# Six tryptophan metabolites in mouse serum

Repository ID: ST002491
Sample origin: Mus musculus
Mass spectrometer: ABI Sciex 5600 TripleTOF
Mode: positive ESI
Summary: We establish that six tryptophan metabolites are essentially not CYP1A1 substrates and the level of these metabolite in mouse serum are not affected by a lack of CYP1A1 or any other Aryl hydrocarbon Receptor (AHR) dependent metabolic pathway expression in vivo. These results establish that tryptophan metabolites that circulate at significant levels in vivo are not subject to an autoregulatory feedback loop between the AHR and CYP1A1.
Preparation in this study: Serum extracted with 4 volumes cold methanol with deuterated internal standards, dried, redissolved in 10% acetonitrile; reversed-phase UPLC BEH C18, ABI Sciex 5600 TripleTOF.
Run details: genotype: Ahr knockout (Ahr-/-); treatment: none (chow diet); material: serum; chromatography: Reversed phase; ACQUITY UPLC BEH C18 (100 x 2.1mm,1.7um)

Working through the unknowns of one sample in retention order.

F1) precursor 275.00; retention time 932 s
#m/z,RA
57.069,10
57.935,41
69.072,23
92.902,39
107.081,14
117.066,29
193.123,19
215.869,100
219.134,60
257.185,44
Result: No confident formula. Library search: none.

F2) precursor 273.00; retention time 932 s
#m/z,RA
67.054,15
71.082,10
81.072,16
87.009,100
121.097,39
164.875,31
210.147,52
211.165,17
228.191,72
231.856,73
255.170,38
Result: Reads as inorganic or metal-containing ion. A better scan would help confirm this.

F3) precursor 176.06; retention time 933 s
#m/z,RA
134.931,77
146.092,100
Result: Reads as inorganic or metal-containing ion. A better scan would help confirm this.

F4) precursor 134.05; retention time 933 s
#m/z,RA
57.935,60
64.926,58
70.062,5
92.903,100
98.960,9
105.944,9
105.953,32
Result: Reads as inorganic or metal-containing ion.

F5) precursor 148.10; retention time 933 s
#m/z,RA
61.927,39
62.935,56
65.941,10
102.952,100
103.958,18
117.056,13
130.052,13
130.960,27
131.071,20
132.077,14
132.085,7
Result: Reads as inorganic or metal-containing ion.

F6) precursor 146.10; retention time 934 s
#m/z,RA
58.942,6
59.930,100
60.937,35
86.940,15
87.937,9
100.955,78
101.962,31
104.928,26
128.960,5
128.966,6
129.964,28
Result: Reads as inorganic or metal-containing ion.

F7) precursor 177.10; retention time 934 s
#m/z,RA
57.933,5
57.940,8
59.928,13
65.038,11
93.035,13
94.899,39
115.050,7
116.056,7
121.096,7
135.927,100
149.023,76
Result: Fragments with one fitting formula: 115.050 C4H7N2O2+. No confident formula. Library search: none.

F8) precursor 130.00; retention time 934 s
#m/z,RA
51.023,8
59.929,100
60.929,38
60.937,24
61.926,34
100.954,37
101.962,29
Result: Reads as inorganic or metal-containing ion.

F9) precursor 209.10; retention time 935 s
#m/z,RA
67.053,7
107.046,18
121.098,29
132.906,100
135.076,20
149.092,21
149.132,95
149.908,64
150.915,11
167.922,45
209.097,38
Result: Reads as inorganic or metal-containing ion. A better scan would help confirm this.

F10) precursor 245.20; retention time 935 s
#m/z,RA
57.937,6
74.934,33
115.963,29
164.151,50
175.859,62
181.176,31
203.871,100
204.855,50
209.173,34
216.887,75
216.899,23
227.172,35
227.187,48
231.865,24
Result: Reads as inorganic or metal-containing ion.

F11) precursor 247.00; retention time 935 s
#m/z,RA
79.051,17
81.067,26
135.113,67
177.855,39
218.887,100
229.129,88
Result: Reads as inorganic or metal-containing ion. A better scan would help confirm this.

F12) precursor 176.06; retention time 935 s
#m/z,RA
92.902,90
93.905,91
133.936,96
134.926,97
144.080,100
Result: Reads as inorganic or metal-containing ion. A better scan would help confirm this.

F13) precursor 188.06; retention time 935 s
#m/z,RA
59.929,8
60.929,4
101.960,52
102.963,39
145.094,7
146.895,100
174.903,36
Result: Reads as inorganic or metal-containing ion.

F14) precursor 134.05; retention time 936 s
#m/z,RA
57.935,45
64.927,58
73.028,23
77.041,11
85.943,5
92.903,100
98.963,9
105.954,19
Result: Reads as inorganic or metal-containing ion.

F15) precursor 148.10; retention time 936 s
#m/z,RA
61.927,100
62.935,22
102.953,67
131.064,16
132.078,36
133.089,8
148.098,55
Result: Reads as inorganic or metal-containing ion. A better scan would help confirm this.

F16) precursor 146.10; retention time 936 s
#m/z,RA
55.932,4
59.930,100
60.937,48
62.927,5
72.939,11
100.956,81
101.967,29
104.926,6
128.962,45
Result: Reads as inorganic or metal-containing ion.

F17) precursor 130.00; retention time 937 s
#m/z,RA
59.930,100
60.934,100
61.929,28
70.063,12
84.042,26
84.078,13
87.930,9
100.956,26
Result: Reads as inorganic or metal-containing ion.

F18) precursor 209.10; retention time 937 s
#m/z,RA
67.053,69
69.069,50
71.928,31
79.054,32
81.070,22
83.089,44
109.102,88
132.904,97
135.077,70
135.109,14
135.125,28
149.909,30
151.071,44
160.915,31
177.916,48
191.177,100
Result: Reads as inorganic or metal-containing ion. A better scan would help confirm this.

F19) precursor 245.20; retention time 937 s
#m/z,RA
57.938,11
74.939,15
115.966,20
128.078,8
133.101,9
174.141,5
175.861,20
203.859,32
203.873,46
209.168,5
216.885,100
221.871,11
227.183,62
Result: Reads as inorganic or metal-containing ion.

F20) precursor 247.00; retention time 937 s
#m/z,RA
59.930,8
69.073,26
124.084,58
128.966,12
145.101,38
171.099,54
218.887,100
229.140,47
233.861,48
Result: Reads as inorganic or metal-containing ion. A better scan would help confirm this.

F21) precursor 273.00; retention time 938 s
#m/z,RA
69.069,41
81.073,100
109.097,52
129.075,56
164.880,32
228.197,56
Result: Reads as inorganic or metal-containing ion. A better scan would help confirm this.

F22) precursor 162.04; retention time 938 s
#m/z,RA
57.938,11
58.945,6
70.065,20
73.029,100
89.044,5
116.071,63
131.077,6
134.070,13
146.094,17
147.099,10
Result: Fragments with one fitting formula: 73.029 C3H5O2+. No confident formula. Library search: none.

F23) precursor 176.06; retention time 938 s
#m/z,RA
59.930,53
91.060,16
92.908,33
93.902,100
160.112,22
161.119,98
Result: Reads as inorganic or metal-containing ion. A better scan would help confirm this.

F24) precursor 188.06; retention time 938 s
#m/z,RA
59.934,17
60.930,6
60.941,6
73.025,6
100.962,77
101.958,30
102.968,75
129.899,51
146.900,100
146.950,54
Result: Reads as inorganic or metal-containing ion. A better scan would help confirm this.

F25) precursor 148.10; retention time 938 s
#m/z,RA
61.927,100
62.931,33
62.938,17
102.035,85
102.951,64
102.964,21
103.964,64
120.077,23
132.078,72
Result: Reads as inorganic or metal-containing ion. A better scan would help confirm this.
